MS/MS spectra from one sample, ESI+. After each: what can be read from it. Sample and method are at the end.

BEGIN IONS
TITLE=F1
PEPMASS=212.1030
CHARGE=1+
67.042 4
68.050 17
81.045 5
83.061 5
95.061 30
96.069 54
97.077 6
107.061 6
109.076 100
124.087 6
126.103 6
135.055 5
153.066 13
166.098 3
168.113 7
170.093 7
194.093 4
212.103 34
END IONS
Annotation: [M+H]+ of C9H13N3O3, probably N-Acetyl-3-methylhistidine, CC(=O)NC(Cc1cncn1C)C(=O)O. Class: Carboxylic acids and derivatives. RT 1.8 min. CE 60.
Possible structures for C9H13N3O3 [M+H]+ (probability): N-Acetyl-3-methylhistidine, CC(=O)NC(Cc1cncn1C)C(=O)O: 0.78; N-Acetyl-1-methyl-histidine, CC(=O)NC(Cc1cn(C)cn1)C(=O)O: 0.03; none of these: 0.19

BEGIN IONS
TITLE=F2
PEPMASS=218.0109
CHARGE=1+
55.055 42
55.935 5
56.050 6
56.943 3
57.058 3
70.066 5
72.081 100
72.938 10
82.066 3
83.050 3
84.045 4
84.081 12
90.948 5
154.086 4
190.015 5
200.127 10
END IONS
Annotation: Unknown. RT 2.3 min. CE 60.

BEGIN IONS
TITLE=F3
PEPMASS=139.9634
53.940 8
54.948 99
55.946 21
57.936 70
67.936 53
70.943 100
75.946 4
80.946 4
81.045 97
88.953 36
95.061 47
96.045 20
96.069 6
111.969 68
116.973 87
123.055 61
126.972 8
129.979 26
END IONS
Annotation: Likely inorganic or metal-containing ion. RT 2.1 min. CE 60.

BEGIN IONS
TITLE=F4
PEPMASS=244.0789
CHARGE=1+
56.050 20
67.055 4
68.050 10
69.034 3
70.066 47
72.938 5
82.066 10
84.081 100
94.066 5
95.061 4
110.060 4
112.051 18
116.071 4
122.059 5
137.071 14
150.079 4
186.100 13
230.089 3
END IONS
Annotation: Ion formula probably C8H15NNaO6+. The spectrum may be mixed. RT 1.8 min. CE 60.

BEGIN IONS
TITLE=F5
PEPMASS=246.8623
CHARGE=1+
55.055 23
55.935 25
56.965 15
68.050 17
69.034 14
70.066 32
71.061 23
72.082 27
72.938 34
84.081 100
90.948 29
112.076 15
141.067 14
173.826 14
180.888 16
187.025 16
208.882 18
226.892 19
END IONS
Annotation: Likely inorganic or metal-containing ion. This scan alone may not settle the call. RT 2.3 min. CE 60.

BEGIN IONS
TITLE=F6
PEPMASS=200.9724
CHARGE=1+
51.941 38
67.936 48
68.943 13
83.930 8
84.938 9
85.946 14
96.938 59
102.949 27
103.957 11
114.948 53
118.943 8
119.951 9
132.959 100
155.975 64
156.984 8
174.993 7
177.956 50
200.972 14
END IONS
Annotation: Likely inorganic or metal-containing ion. RT 2.3 min. CE 60.

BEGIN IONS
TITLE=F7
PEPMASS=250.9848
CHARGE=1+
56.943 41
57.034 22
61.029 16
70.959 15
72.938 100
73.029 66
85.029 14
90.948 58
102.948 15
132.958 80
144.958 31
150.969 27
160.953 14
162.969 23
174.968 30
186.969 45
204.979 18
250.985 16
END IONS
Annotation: Likely inorganic or metal-containing ion. RT 1.6 min. CE 60.

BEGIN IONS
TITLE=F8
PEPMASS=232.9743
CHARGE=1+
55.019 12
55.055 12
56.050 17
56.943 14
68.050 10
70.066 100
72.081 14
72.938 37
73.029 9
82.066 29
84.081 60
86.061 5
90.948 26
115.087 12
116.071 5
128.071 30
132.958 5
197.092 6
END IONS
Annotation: Probably not a sample metabolite as such: iron adduct ion, FeC6H9O6+. This scan alone may not settle the call. The spectrum may be mixed. RT 1.8 min. CE 60.

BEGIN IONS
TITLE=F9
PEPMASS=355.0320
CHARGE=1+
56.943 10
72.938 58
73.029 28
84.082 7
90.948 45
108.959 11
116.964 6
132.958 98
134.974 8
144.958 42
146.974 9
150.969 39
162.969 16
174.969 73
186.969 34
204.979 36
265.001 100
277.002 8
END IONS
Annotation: Likely inorganic or metal-containing ion. RT 1.6 min. CE 60.

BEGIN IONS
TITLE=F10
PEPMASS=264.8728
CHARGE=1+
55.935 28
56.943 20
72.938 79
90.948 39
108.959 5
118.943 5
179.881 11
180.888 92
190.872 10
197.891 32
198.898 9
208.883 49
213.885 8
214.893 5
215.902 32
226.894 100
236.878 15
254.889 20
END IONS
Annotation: Likely inorganic or metal-containing ion. RT 2.2 min. CE 60.

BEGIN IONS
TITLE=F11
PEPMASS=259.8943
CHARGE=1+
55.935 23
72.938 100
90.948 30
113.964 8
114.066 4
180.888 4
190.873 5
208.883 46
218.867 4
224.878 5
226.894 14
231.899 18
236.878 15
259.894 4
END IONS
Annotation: Likely inorganic or metal-containing ion. RT 2.2 min. CE 60.

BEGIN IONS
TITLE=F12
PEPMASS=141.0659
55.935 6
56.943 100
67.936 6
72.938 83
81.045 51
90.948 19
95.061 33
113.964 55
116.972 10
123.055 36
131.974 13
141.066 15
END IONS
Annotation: Ion formula probably C6H9N2O2+. Some main peaks are unassigned, so the spectrum may be mixed. RT 2.1 min. CE 60.

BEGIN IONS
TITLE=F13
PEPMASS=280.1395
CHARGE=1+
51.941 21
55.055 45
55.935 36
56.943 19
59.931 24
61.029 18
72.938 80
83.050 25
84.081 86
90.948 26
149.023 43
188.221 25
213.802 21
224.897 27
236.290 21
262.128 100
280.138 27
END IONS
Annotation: Composition C11H22NO7+; not identified further. This scan alone may not settle the call. RT 1.9 min. CE 60.

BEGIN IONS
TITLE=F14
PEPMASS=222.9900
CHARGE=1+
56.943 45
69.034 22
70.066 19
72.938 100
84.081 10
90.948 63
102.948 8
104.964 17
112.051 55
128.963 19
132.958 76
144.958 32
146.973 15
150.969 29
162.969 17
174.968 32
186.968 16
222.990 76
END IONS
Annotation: Likely inorganic or metal-containing ion. RT 1.7 min. CE 60.

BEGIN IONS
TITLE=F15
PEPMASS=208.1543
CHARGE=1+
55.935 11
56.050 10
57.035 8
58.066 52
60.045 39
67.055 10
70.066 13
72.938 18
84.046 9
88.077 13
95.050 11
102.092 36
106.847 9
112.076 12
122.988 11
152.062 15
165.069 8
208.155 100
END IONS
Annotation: Ion formula probably C9H22NO4+. This scan alone may not settle the call. RT 1.9 min. CE 60.

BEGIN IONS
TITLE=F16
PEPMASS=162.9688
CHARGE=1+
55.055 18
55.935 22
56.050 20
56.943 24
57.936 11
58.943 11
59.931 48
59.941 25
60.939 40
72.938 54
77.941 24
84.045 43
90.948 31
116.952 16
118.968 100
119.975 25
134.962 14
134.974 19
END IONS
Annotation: Likely inorganic or metal-containing ion. RT 2.4 min. CE 60.

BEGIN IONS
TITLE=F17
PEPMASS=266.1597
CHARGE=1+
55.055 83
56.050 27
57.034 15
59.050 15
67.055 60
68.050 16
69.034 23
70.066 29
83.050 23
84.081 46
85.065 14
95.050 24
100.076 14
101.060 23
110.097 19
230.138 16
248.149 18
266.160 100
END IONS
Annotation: Likely formula C11H23NO6 ([M+H]+, ion C11H24NO6+). RT 1.8 min. CE 60.

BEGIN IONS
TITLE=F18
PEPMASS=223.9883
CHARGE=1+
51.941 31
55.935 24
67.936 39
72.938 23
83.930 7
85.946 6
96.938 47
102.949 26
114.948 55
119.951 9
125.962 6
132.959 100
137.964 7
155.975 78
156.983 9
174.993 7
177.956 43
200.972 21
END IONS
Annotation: Likely inorganic or metal-containing ion. RT 2.0 min. CE 60.

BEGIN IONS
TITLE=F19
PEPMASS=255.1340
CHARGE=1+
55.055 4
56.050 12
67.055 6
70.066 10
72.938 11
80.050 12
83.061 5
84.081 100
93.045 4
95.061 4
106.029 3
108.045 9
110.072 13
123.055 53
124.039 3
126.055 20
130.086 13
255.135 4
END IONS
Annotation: Likely formula C12H19N2O4 ([M]+, ion C12H19N2O4+). The spectrum may be mixed. RT 1.9 min. CE 60.
Possible structures (probability): Pyridosine, Cc1cc(=O)c(O)cn1CCCCC(N)C(=O)O as [M+H]+: 0.11; NC(CCCC[n+]1cc(O)cc(CO)c1)C(=O)O as [M]+: 0.04; none of these: 0.85

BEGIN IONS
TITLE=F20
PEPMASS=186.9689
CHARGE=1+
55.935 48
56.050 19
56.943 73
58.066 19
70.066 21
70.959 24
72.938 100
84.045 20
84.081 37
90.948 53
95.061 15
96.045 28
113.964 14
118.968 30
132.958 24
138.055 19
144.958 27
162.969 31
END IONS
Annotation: Probably not a sample metabolite as such: iron adduct ion, FeC5H7O4+. RT 1.6 min. CE 60.

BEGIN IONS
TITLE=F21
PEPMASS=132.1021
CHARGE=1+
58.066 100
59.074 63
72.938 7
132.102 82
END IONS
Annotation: Likely formula C6H13NO2 ([M+H]+, ion C6H14NO2+). RT 1.7 min. CE 60.
Possible structures for C6H13NO2 [M+H]+ (probability): Alanine betaine, CC(C(=O)[O-])[N+](C)(C)C: 0.12; none of these: 0.88

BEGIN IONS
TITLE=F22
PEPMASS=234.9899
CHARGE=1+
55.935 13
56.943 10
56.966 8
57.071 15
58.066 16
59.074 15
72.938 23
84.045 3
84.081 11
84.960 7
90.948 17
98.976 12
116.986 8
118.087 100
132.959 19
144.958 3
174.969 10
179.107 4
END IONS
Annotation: Likely inorganic or metal-containing ion. This scan alone may not settle the call. RT 1.6 min. CE 60.

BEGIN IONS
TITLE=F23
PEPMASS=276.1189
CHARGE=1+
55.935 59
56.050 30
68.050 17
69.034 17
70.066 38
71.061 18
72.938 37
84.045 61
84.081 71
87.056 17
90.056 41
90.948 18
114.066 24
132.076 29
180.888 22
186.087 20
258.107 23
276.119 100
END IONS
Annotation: Ion formula probably C10H18N3O6+. The call may need more than this one scan. RT 1.8 min. CE 60.

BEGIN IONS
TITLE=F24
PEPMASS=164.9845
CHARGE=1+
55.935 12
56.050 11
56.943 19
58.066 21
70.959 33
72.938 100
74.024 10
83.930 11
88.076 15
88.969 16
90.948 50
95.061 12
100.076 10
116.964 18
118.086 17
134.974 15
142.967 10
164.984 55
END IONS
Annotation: Likely inorganic or metal-containing ion. RT 1.7 min. CE 60.

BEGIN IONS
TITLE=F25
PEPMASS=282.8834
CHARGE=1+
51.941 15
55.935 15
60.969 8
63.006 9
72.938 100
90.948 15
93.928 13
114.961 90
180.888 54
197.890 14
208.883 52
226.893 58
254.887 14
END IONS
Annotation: Likely inorganic or metal-containing ion. RT 2.2 min. CE 60.

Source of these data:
Sample origin: Rattus norvegicus
Mass spectrometer: Thermo Q Exactive Orbitrap
Time: 2 weeks
Health: CCl4-induced liver fibrosis
Dose: 100 mg/kg body weight
Material: feces
Run details: concentration: 100 mg/kg (body weight); treatment: 40% CCl4 + corn oil(Two times each week)
Dataset: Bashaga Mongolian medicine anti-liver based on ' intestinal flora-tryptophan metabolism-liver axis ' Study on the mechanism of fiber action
